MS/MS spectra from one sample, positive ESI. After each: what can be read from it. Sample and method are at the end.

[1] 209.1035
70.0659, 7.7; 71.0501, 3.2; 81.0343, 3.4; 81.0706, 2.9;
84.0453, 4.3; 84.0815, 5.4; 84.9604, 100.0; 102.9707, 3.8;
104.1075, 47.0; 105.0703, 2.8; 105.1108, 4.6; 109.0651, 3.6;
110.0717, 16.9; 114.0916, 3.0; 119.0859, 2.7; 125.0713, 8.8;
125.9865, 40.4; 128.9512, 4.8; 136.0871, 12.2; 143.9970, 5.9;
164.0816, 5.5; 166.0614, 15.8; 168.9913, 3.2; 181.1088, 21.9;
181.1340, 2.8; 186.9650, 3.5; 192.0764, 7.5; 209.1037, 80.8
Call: Mass differences fit CO to 181.1088. Tentative composition C9H13N4O2+. The call may need more than this one scan. Observed at 645 s.

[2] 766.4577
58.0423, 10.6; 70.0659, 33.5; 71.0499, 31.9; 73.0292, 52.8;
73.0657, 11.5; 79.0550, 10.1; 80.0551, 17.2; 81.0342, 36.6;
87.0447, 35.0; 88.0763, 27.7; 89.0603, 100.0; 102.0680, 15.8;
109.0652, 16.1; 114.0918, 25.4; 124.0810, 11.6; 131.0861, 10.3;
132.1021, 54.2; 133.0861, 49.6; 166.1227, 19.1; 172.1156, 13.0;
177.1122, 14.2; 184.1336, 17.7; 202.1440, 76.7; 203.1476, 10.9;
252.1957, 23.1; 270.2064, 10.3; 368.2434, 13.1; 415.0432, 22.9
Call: By mass alone: 133.0861 C6H13O3+, 132.1021 C6H14NO2+, 89.0603 C4H9O2+. Formula: undetermined. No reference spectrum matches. Observed at 652 s.

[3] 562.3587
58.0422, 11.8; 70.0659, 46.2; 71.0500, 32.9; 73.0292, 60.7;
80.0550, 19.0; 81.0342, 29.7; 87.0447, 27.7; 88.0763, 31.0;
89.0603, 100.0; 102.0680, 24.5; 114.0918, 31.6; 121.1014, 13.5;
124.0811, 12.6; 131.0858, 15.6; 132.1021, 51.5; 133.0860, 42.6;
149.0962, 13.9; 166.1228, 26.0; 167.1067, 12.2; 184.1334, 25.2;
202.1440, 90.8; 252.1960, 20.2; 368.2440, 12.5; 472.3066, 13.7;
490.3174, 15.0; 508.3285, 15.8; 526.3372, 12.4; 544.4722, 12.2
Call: Mass differences fit 3 H2O to 508.3285. Assigned ions: 202.1440 C10H20NO3+, 133.0860 C6H13O3+, 132.1021 C6H14NO2+, 89.0603 C4H9O2+, 73.0292 C3H5O2+, 70.0659 C4H8N+. Tentative composition C28H52NO10+. (p = 0.65). Observed at 650 s.

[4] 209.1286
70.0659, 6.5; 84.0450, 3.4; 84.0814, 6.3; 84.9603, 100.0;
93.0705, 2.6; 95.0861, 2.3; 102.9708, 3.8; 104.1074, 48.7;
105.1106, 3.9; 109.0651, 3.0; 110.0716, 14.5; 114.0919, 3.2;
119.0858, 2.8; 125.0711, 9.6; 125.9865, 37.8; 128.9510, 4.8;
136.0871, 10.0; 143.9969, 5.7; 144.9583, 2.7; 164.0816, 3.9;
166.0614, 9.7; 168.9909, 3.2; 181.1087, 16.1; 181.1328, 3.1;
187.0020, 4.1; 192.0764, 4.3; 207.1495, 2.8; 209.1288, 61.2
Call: Ion formula C11H17N2O2+; adduct and structure open. This ion alone may not settle the call. Observed at 649 s.

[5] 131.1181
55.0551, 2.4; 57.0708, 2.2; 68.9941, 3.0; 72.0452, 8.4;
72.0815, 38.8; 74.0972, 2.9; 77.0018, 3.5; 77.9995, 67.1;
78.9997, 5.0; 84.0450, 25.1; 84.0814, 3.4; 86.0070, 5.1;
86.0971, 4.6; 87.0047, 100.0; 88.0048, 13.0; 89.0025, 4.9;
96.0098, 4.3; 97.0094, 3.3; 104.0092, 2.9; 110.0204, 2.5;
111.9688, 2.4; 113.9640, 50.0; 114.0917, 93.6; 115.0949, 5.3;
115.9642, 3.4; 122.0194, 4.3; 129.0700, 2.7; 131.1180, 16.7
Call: Mass differences fit NH3 to 114.0917. Fragments: 114.0917 C6H12NO+, 72.0815 C4H10N+, 72.0452 C3H6NO+. C6H15N2O+; most likely C6H14N2O as [M+H]+. No structure assigned. Some main peaks are unassigned, so the spectrum may be mixed. Observed at 646 s.

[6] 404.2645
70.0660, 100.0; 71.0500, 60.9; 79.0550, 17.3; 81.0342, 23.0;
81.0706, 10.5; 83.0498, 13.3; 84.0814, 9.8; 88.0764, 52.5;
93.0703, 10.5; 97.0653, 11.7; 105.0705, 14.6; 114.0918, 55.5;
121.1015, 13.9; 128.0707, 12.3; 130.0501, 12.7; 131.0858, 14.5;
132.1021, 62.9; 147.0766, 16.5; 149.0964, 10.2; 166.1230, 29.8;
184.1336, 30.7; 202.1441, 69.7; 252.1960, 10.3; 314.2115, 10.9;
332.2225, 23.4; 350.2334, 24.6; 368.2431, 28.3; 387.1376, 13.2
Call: Mass differences fit 3 H2O to 350.2334. Fragments: 202.1441 C10H20NO3+, 132.1021 C6H14NO2+, 70.0660 C4H8N+. C20H38NO7+; most likely C20H37NO7 as [M+H]+. No structure assigned. (p = 0.85). Observed at 646 s.

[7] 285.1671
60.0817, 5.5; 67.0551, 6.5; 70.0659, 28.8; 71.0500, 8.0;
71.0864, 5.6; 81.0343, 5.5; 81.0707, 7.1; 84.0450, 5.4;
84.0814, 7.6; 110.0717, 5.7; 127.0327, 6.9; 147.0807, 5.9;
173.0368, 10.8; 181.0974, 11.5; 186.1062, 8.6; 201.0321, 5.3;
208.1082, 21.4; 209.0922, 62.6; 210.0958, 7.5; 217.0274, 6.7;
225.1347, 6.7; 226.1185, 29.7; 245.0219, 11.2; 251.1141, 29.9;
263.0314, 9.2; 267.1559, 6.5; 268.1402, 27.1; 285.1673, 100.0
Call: Mass differences fit NH3 to 268.1402. Formula candidates: C11H21N6O3+ (score 0.58, explains 36%). Top candidate: [M+H]+ of C11H20N6O3. Under C11H21N6O3+: main product ions: 226.1185 C10H16N3O3+, 70.0659 C4H8N+. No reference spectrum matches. Observed at 655 s.

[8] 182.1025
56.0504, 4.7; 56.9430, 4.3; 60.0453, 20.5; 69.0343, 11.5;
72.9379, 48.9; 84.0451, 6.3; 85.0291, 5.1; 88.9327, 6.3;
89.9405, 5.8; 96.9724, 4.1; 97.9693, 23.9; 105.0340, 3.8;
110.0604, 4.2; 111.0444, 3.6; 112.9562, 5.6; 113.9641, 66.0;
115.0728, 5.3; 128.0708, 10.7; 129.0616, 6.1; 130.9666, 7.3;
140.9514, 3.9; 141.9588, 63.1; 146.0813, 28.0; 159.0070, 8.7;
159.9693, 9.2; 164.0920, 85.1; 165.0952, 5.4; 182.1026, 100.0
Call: Mass differences fit H2O to 164.0920, 2 H2O to 146.0813, 3 H2O to 128.0708. C6H16NO5+; most likely C6H15NO5 as [M+H]+. No structure assigned. Observed at 651 s.

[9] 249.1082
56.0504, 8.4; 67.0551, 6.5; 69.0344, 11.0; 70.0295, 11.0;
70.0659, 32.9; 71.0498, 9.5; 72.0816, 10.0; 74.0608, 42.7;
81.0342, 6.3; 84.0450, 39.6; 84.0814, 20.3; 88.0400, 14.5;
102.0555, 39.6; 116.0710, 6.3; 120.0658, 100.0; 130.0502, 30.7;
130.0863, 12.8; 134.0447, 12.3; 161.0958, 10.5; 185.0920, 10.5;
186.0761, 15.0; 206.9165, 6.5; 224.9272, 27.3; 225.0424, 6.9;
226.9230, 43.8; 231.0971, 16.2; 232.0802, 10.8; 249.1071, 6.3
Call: Mass differences fit H2O to 231.0971, CH2O2 + H2O to 185.0920, C5H7NO3 to 120.0658. Fragment formulas: 130.0502 C5H8NO3+, 120.0658 C4H10NO3+, 102.0555 C4H8NO2+, 84.0450 C4H6NO+, 74.0608 C3H8NO+, 70.0659 C4H8N+. [M+H]+ of C9H16N2O6; a weak lead is gamma-glutamylthreonine, CC(O)C(NC(=O)CCC(N)C(=O)O)C(=O)O or something close to it. (p = 0.51). Observed at 657 s.
Chance of each structure for C9H16N2O6 [M+H]+: gamma-glutamylthreonine, CC(O)C(NC(=O)CCC(N)C(=O)O)C(=O)O, p=35%; not listed, p=65%

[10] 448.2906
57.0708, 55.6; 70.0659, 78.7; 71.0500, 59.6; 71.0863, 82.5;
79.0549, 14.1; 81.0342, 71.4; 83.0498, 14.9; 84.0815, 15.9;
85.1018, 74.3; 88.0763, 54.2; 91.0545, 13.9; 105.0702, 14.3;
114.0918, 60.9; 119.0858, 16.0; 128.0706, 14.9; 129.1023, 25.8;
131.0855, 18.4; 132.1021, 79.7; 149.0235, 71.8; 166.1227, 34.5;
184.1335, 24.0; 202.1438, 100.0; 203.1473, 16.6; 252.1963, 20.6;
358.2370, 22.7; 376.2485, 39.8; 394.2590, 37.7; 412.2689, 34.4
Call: Mass differences fit 3 H2O to 394.2590. Assigned ions: 202.1438 C10H20NO3+, 71.0863 C5H11+. Tentative composition C22H42NO8+. (p = 0.63). Observed at 648 s.

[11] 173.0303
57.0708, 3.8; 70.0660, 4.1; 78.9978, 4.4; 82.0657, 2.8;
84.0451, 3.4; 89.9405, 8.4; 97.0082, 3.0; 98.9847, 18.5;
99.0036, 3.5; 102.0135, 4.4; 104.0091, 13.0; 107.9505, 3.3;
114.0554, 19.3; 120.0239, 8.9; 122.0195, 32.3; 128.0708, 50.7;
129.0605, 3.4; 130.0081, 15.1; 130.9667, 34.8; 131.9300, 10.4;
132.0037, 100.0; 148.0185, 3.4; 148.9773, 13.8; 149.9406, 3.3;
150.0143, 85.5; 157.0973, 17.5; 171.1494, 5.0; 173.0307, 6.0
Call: Formula: undetermined. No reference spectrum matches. Observed at 659 s.

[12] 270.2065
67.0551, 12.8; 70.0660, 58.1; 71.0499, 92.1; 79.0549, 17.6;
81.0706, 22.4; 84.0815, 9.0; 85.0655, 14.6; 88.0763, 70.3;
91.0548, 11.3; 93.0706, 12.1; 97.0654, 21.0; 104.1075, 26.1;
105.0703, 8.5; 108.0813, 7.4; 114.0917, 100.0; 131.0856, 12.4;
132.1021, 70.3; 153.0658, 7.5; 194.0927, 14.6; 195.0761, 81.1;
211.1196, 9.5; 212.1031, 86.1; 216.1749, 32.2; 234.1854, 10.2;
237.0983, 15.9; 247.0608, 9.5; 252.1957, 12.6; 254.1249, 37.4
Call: Mass differences fit H2O to 252.1957, 2 H2O to 234.1854, 3 H2O to 216.1749. Tentative composition C15H28NO3+. (p = 0.78). Observed at 655 s.

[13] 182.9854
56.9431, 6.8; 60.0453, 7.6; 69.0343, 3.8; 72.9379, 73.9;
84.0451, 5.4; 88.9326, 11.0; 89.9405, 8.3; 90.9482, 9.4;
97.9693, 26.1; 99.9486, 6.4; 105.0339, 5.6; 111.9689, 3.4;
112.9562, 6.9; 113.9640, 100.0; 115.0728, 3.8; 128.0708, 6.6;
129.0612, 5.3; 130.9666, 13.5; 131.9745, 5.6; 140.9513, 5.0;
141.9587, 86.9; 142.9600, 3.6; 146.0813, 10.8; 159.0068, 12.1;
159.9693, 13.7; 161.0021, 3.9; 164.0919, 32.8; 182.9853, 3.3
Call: Likely inorganic or metal-containing ion. (p = 0.80). Observed at 659 s.

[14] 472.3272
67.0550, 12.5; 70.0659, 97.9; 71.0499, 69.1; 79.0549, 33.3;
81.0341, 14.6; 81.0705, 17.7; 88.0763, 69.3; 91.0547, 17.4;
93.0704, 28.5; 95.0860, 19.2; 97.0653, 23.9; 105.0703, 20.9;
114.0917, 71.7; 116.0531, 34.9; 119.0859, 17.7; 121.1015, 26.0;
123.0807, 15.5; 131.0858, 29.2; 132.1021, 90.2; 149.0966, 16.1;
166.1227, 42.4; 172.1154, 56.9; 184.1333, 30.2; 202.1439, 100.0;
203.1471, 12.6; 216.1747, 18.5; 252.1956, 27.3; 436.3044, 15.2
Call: Tentative composition C25H46NO7+. The call may need more than this one scan. (p = 0.55). Observed at 648 s.

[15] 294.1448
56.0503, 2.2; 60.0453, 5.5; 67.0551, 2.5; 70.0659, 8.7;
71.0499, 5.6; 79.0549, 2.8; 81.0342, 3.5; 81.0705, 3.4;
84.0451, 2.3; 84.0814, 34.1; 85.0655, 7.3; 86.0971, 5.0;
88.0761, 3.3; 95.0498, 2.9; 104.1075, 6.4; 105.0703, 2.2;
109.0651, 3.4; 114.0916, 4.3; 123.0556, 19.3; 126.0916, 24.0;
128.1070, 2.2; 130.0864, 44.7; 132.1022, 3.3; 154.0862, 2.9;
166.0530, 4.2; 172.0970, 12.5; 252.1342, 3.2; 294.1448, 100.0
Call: Fragments: 172.0970 C8H14NO3+, 130.0864 C6H12NO2+, 126.0916 C7H12NO+, 123.0556 C6H7N2O+, 84.0814 C5H10N+, 70.0659 C4H8N+. Tentative composition C14H20N3O4+. (p = 0.58). Observed at 647 s.

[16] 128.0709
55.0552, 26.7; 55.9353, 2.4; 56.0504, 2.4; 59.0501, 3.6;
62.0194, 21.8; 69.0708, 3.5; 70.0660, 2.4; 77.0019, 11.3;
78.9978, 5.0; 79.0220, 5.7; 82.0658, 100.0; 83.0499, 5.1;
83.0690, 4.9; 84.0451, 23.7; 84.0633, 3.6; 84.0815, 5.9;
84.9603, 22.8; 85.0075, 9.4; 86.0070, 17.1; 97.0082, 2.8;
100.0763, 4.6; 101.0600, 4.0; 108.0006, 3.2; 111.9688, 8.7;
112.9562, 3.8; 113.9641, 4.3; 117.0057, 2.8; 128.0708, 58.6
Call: Mass differences fit CH2O2 to 82.0658. Assigned ions: 84.0451 C4H6NO+, 82.0658 C5H8N+, 55.0552 C4H7+. Tentative composition C6H10NO2+. (p = 0.61). Observed at 659 s.

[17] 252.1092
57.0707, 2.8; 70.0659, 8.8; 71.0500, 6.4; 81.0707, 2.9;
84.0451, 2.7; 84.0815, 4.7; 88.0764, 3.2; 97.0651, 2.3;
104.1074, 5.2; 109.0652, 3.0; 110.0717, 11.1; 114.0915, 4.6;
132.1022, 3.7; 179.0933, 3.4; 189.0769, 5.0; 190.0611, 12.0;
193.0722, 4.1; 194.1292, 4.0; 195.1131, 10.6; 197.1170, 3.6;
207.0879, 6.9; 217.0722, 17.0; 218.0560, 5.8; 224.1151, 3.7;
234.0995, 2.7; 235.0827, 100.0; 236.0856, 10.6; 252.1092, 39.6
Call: Mass differences fit NH3 to 235.0827, H2O + NH3 to 217.0722. Peaks explained: 235.0827 C10H11N4O3+, 217.0722 C10H9N4O2+. C10H14N5O3+; most likely C10H13N5O3 as [M+H]+. No structure assigned. (p = 0.79). Observed at 658 s.
Chance of each structure: NC(=O)CC1NC(=O)C(Cc2cnc[nH]2)NC1=O as [M+H]+ (in silico), p=20%; Asparaginyl-Histidine, NC(=O)CC(N)C(=O)NC(Cc1c[nH]cn1)C(=O)O as [M+H-H2O]+, p=4%; not listed, p=76%

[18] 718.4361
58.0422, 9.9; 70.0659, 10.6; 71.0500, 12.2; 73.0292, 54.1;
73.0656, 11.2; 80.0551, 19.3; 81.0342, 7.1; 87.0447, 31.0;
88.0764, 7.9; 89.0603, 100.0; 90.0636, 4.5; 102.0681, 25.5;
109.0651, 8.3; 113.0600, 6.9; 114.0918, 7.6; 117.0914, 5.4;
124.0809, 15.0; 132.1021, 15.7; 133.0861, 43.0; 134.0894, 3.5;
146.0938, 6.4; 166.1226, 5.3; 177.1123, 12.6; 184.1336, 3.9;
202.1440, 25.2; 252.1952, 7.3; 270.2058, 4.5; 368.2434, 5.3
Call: By mass alone: 133.0861 C6H13O3+, 89.0603 C4H9O2+, 87.0447 C4H7O2+. Formula: undetermined. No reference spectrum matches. Observed at 655 s.

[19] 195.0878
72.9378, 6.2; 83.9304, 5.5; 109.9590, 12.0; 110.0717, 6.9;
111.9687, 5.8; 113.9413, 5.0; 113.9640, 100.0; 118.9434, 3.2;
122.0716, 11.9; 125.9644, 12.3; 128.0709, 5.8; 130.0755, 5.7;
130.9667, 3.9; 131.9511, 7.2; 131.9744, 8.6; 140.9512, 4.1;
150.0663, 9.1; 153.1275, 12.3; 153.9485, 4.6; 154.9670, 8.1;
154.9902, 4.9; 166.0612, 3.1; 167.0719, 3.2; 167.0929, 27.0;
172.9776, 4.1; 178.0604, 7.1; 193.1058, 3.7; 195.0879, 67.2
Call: Mass differences fit CO to 167.0929. Tentative composition C8H11N4O2+. The call may need more than this one scan. Some main peaks are unassigned, so the spectrum may be mixed. Observed at 649 s.

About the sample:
Source: Streptomyces nojiriensis
MS platform: Q Exactive HF
Study design: Culture extracts of Streptomyces nojiriensis JCM 3382 were profiled by LC-MS/MS and GNPS molecular networking to detect secondary metabolites such as nojirimycin, tambromycins, setomimycin and linearmycins. The three runs are replicate extracts of one strain with no comparison groups.
This injection: strain: JCM 3382; genotype: wild type; genome: CP071139; material: culture extract
Title: LC-MS/MS analaysis of Streptomyces nojiriensis JCM 3382 for secondary metabolite screening
